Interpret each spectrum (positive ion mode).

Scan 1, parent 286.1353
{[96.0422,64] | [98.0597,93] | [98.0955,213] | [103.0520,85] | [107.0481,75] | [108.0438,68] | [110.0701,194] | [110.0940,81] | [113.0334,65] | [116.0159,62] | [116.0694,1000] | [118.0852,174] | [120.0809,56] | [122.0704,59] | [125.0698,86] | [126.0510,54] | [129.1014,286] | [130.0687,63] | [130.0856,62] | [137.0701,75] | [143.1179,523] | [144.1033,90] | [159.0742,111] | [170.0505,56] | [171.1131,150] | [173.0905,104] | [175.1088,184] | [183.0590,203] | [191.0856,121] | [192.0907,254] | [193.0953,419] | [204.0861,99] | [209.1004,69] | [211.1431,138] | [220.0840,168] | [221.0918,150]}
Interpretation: Fragments with one fitting formula: 118.0852 C5H12NO2+, 116.0694 C5H10NO2+, 98.0955 C6H12N+. Retention 134 s.

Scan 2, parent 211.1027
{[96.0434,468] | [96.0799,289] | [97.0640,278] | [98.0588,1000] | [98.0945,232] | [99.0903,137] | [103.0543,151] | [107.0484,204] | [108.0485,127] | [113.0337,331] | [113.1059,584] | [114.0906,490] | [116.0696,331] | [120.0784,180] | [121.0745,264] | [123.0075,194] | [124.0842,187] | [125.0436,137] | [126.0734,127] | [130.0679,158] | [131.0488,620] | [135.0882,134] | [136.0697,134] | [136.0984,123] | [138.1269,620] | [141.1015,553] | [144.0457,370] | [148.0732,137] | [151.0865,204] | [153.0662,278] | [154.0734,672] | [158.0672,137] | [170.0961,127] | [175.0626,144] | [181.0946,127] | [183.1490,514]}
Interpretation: Neutral losses: C2H5NO2 to 136.0697. Fragments with one fitting formula: 116.0696 C5H10NO2+, 113.1059 C6H13N2+, 99.0903 C5H11N2+, 98.0945 C6H12N+. Retention 130 s.

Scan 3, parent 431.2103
{[95.0592,36] | [98.0583,104] | [102.0535,57] (C4H8NO2+) | [110.0721,43] | [116.0695,1000] (C5H10NO2+) | [117.0717,67] | [120.0794,35] | [126.0540,299] (C6H8NO2+) | [129.1011,66] | [130.0497,71] (C5H8NO3+) | [130.0646,71] (C9H8N+) | [132.1011,48] (C6H14NO2+) | [143.0807,201] (C6H11N2O2+) | [144.0642,67] (C6H10NO3+) | [158.1174,52] (C8H16NO2+) | [160.0421,74] | [164.1062,41] (C10H14NO+) | [171.0767,321] (C7H11N2O3+) | [187.1056,36] | [189.0870,316] (C7H13N2O4+) | [197.1285,194] (C10H17N2O2+) | [198.1308,42] | [199.0716,572] (C8H11N2O4+) | [202.0163,86] | [215.1385,181] (C10H19N2O3+) | [217.0818,536] (C8H13N2O5+) | [218.0872,51] | [253.1173,70] (C12H17N2O4+ (loss of C6H14N2O4)) | [261.1231,71] | [270.1448,198] | [271.1298,55] | [284.1035,47] (C15H14N3O3+ (loss of C3H17NO5)) | [298.1399,479] (C13H20N3O5+ (loss of C5H11NO3)) | [299.1430,64] | [316.1541,53] | [336.1889,45] (C17H26N3O4+ (loss of CH5NO4))}
Interpretation: C18H31N4O8+; most likely C18H30N4O8 as [M+H]+. No structure assigned. Estimated probability 0.85. Retention 131 s.

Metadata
Organism or sample type: Photorhabdus or Xenorhabdus
MS platform: impact
Preparation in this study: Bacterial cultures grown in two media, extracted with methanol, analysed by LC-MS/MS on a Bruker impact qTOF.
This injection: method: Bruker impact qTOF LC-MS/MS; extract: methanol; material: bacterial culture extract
Study: PhotoXeno Thai screen
Keywords: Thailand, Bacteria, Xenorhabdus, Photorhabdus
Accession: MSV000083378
